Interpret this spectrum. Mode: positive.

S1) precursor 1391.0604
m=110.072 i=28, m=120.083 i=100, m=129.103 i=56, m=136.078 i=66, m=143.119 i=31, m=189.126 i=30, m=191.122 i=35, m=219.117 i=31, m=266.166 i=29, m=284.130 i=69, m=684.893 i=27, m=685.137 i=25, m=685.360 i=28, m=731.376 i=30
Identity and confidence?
No confident formula. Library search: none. RT = 6.6 min

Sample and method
Organism: Homo sapiens
Mass spectrometer: maXis
Preparation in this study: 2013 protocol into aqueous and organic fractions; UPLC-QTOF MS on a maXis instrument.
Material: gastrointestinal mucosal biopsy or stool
Method: aqueous extract, maXis
Dataset: Human dataset
